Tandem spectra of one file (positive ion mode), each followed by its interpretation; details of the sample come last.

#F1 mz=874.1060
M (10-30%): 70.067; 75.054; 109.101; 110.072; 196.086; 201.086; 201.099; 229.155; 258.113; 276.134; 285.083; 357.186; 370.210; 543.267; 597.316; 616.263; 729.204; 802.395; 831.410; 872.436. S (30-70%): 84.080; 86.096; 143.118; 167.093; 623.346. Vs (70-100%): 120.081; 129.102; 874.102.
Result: Small ions: 120.081 C8H10N+, 109.101 C8H13+, 86.096 C5H12N+. No confident formula. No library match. tR 11.8 min.

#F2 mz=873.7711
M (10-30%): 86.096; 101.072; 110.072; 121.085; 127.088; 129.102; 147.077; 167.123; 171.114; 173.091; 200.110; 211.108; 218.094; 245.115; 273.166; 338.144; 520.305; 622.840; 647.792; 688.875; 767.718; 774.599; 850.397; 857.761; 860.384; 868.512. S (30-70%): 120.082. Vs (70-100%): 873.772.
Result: Small ions: 147.077 C5H11N2O3+, 86.096 C5H12N+. No confident formula. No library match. tR 11.8 min.

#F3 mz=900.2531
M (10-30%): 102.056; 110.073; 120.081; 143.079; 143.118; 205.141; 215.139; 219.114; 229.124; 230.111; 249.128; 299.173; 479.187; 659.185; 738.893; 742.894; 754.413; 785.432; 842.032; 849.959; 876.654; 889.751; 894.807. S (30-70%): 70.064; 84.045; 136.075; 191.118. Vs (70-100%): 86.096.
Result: Small ions: 120.081 C8H10N+, 86.096 C5H12N+, 84.045 C4H6NO+. No confident formula. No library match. tR 11.9 min.

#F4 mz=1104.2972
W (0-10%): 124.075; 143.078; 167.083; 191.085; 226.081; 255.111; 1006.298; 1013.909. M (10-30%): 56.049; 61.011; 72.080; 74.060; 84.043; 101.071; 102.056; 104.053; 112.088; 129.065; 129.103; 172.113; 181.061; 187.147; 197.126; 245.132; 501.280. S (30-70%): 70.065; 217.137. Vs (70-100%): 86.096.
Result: Small ions: 101.071 C4H9N2O+, 86.096 C5H12N+, 70.065 C4H8N+. No confident formula. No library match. tR 12.0 min.

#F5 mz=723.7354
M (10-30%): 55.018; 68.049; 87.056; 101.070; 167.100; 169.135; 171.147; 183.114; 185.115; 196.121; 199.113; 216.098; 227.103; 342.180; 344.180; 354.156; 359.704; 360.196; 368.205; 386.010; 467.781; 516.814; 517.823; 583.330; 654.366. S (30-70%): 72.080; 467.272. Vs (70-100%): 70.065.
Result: Small ions: 87.056 C3H7N2O+, 70.065 C4H8N+, 55.018 C3H3O+. No confident formula. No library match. tR 12.1 min.

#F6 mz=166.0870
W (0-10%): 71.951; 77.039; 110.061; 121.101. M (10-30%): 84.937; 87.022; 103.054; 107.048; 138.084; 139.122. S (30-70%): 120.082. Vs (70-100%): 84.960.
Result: Losses from the precursor: CH2O2 to 120.082. Ion formula probably C9H12NO2+. This scan alone may not settle the call. Some main peaks are unassigned, so the spectrum may be mixed. tR 12.1 min.

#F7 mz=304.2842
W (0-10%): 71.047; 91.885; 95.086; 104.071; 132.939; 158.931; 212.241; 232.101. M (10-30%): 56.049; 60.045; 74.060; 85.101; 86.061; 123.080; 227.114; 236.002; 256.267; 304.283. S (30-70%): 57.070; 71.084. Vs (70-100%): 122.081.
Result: Fragments: 122.081 C4H12NO3+, 74.060 C3H8NO+, 57.070 C4H9+. Likely formula C17H37NO3 ([M+H]+, ion C17H38NO3+). tR 13.5 min.
Possible structures for C17H37NO3 [M+H]+ (probability): N,N-bis(2-hydroxyethyl)tridecan-1-amine oxide, CCCCCCCCCCCCC[N+]([O-])(CCO)CCO, p=0.51; CCCCCCCCCCCC(C)[N+]([O-])(CCO)CCO (in silico), p=0.03; other, p=0.46

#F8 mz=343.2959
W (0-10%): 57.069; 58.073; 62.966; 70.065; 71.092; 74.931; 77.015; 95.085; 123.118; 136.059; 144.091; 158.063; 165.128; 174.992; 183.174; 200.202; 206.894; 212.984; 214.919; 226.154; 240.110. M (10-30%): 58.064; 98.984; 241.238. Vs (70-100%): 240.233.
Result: Composition C19H39N2O3+; not identified further. Class: Carboxylic acids and derivatives. This scan alone may not settle the call. tR 13.6 min.

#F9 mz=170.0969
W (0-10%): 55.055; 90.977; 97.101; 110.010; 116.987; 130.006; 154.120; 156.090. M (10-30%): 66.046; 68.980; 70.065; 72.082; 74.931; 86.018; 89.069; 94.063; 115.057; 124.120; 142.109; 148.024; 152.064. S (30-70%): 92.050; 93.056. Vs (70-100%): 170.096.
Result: Losses from the precursor: C6H6 to 92.050. Peaks explained: 92.050 C6H6N+, 70.065 C4H8N+. Ion formula probably C12H12N+. tR 14.5 min.

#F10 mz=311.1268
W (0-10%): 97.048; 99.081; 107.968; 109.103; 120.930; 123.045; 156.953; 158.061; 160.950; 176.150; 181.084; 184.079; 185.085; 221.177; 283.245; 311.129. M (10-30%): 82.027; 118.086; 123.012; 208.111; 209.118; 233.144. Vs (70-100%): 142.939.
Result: Small ions: 123.045 C7H7O2+, 118.086 C5H12NO2+, 99.081 C6H11O+. No confident formula. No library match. tR 15.3 min.

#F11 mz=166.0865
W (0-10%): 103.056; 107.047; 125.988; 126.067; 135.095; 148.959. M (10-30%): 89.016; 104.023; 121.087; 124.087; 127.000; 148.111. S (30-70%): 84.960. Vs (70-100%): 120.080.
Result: Losses from the precursor: CH2O2 to 120.080. Composition C9H12NO2+; not identified further. Possibly formed in the source. Some main peaks are unassigned, so the spectrum may be mixed. tR 15.5 min.

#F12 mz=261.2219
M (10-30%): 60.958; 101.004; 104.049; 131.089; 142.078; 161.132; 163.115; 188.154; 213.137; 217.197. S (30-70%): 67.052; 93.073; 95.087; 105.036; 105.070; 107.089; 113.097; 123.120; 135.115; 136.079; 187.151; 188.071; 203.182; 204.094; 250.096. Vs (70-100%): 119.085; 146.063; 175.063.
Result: Fragments: 119.085 C9H11+, 113.097 C7H13O+. Ion formula probably C18H29O+. Some main peaks are unassigned, so the spectrum may be mixed. tR 16.0 min.

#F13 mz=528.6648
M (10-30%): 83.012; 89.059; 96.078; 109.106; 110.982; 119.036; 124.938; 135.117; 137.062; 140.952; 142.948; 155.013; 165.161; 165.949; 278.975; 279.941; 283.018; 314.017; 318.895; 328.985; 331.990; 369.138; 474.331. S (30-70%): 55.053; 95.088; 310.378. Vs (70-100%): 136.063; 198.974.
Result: Small ions: 135.117 C10H15+, 89.059 C4H9O2+, 83.012 C4H3O2+. No confident formula. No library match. tR 16.1 min.

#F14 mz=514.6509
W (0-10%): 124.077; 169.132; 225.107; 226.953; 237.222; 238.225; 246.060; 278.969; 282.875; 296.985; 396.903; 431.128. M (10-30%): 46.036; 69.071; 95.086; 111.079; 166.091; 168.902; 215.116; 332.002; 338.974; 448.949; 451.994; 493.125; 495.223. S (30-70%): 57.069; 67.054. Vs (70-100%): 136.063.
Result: Small ions: 95.086 C7H11+, 67.054 C5H7+. No confident formula. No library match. tR 16.2 min.

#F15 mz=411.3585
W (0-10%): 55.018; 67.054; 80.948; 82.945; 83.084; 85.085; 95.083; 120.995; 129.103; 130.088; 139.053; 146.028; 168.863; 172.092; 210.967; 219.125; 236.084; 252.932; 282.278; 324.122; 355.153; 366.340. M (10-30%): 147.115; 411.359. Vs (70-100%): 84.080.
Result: Likely formula C24H46N2O3 ([M+H]+, ion C24H47N2O3+). Class: Carboxylic acids and derivatives. This scan alone may not settle the call. tR 16.4 min.

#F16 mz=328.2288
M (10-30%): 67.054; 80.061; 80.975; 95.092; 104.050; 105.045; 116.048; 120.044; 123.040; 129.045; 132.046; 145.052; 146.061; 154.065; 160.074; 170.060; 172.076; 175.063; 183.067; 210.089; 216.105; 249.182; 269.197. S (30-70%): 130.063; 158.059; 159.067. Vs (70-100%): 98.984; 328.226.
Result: Ion formula probably C21H30NO2+. This scan alone may not settle the call. tR 16.4 min.

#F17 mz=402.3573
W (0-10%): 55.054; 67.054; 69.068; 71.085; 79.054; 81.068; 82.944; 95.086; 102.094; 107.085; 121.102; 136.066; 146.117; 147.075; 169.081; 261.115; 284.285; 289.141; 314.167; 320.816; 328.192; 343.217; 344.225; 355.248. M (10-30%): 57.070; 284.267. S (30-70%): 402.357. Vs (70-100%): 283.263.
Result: Ion formula probably C23H48NO4+. This scan alone may not settle the call. tR 16.4 min.

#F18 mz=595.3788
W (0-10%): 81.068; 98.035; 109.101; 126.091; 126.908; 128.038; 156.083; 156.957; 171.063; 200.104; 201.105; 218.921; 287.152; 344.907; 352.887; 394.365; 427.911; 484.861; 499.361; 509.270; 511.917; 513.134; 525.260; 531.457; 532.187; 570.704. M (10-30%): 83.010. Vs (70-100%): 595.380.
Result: Small ions: 109.101 C8H13+, 98.035 C3H4N3O+. No confident formula. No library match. tR 17.4 min.

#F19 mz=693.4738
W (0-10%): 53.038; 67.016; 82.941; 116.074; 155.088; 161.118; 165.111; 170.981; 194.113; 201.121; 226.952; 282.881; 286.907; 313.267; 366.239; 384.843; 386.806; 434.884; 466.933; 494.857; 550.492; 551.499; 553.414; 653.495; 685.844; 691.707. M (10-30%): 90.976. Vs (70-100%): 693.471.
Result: Small ions: 161.118 C8H17O3+, 53.038 C4H5+. No confident formula. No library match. tR 17.9 min.

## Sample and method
Source: Pseudomonas aeruginosa
Acquired on: timsTOF Pro
Preparation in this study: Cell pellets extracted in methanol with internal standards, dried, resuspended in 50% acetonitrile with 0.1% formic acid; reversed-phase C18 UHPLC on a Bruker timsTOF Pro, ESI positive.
Study design: Clinical Pseudomonas aeruginosa isolates were grown in LB medium under standard conditions and their cell-pellet metabolomes profiled by untargeted LC-MS. Strains were grouped by virulence (Galleria mellonella model) and biofilm phenotype to find metabolites that distinguish virulent from avirulent strains.
Material: bacterial cell pellet
Extract: methanol
Method: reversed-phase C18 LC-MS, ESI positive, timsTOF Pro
Time: grown to OD600 about 2
Strain: isolate F1864
Medium: LB medium
Data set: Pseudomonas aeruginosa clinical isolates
